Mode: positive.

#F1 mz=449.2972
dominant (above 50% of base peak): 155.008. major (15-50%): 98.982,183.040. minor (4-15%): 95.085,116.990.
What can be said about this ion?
Ion formula probably C23H46O6P+. This ion alone may not settle the call. Retention 8.8 min.
Annotated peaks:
- m/z 95.085 C7H11+
- m/z 98.982 H4O4P+
- m/z 155.008 C3H8O5P+
- m/z 183.040 C5H12O5P+

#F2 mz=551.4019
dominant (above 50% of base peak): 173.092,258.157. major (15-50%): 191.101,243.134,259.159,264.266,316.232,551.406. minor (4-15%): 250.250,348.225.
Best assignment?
Ranked ion formulas (unconfirmed): C31H55N2O6+ 0.23. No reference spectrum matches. Retention 9.9 min.

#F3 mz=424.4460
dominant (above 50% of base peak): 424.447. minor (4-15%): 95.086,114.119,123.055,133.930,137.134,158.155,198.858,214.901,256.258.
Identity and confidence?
Ion formula probably C28H58NO+. This scan alone may not settle the call. Retention 10.5 min.

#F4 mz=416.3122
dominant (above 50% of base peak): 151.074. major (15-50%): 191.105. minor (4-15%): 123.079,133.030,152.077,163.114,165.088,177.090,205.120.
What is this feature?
Ion formula probably C24H43NNaO3+. This ion alone may not settle the call. Retention 8.5 min.
Annotated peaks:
- m/z 151.074 C9H11O2+
- m/z 165.088 C8H14NaO2+
- m/z 177.090 C11H13O2+

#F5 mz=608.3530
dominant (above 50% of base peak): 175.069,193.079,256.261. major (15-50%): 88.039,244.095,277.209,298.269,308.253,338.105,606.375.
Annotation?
Ion formula probably C34H51NNaO7+. This ion alone may not settle the call. Retention 6.4 min.
Annotated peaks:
- m/z 88.039 C3H6NO2+
- m/z 256.261 C16H34NO+
- m/z 277.209 C16H30NaO2+
- m/z 308.253 C17H35NNaO2+

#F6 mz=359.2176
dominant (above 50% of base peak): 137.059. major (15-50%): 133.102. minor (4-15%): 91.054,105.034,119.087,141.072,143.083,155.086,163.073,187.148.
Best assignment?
Ion formula probably C20H32NaO4+. This scan alone may not settle the call. Retention 6.1 min.
Annotated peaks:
- m/z 91.054 C7H7+
- m/z 105.034 C7H5O+
- m/z 119.087 C9H11+
- m/z 133.102 C10H13+
- m/z 137.059 C8H9O2+
- m/z 155.086 C12H11+
- m/z 187.148 C14H19+

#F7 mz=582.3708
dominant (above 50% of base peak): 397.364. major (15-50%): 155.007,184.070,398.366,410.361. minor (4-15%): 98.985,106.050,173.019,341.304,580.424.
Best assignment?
A weak lead: LPS 22:0, C28H56NO9P, [M+H]+. Retention 8.9 min.
Annotated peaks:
- m/z 98.985 H4O4P+
- m/z 106.050 C3H8NO3+
- m/z 173.019 C3H10O6P+
- m/z 341.304 C21H41O3+
- m/z 397.364 C25H49O3+
- m/z 410.361 C25H48NO3+

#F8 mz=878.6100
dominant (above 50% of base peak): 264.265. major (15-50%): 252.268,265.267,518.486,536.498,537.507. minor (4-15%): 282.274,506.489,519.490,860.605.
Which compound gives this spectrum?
A weak lead: Hex2Cer 34:1;O3, C46H87NO14, [M+H]+. Retention 9.2 min.
Annotated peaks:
- m/z 252.268 C17H34N+
- m/z 264.265 C18H34N+
- m/z 506.489 C33H64NO2+
- m/z 518.486 C34H64NO2+
- m/z 536.498 C34H66NO3+
- m/z 860.605 C46H86NO13+

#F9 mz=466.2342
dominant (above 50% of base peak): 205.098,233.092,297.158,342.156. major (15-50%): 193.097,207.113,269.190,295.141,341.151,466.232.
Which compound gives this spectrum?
Ion formula probably C26H32N3O5+. This scan alone may not settle the call. Retention 4.0 min.
Annotated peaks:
- m/z 193.097 C10H13N2O2+
- m/z 207.113 C11H15N2O2+
- m/z 233.092 C12H13N2O3+
- m/z 269.190 C19H25O+
- m/z 295.141 C18H19N2O2+
- m/z 297.158 C18H21N2O2+
- m/z 466.232 C26H32N3O5+ (precursor)

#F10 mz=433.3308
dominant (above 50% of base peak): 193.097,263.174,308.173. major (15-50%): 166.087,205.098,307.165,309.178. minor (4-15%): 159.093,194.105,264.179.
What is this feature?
Ion formula probably C27H45O4+. This spectrum alone may not be enough to confirm it. Much of the strong signal is not assigned to this ion. Retention 3.9 min.

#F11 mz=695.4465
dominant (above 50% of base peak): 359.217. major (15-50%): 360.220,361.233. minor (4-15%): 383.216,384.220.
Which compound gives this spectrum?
Ion formula probably C40H64NaO8+. Retention 6.2 min.

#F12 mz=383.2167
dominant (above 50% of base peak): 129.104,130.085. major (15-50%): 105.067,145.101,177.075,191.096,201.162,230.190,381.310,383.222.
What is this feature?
Ion formula probably C22H32NaO4+. This scan alone may not settle the call. Much of the strong signal is not assigned to this ion. Retention 6.1 min.

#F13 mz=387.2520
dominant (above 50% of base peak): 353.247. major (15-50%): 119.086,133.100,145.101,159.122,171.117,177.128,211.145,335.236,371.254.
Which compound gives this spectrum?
The ion is C24H35O4+. Class: Steroids and steroid derivatives. Retention 4.2 min.
Annotated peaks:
- m/z 119.086 C9H11+
- m/z 133.100 C10H13+
- m/z 145.101 C11H13+
- m/z 171.117 C13H15+
- m/z 177.128 C12H17O+
- m/z 211.145 C16H19+

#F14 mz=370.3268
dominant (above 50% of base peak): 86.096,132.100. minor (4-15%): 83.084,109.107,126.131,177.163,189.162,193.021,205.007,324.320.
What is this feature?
Ion formula probably C22H44NO3+. Retention 8.2 min.
Annotated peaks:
- m/z 83.084 C6H11+
- m/z 86.096 C5H12N+
- m/z 132.100 C6H14NO2+
- m/z 177.163 C13H21+
- m/z 189.162 C14H21+

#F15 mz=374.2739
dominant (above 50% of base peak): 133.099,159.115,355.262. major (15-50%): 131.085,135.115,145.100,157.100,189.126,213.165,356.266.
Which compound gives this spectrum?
Ion formula probably C24H37O3+. The selected precursor is its M+1 isotope peak. Retention 5.1 min.

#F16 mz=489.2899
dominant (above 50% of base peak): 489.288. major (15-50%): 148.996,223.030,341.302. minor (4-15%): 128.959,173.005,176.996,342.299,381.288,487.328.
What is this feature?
Ion C23H47NaO7P+, likely [M+Na]+ of C23H47O7P; structure open. This ion alone may not settle the call. Retention 8.8 min.
Annotated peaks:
- m/z 148.996 C2H7NaO4P+
- m/z 341.302 C21H41O3+
- m/z 489.288 C23H47NaO7P+ (precursor)

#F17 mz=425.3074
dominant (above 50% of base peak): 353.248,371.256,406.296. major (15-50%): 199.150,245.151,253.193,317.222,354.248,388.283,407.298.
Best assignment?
The ion is C24H42NO5+. Class: Steroids and steroid derivatives. The selected precursor is its M+1 isotope peak. Retention 3.8 min.

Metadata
Organism or sample type: Mus musculus
Acquired on: impact
Health: healthy
Method: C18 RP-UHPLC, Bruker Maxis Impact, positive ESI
Extract: methanol-water (1:1)
Material: caecum tissue
Project: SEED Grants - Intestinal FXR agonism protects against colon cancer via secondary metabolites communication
Tags: SEED Grants, Mouse, GNPS, Metabolomics
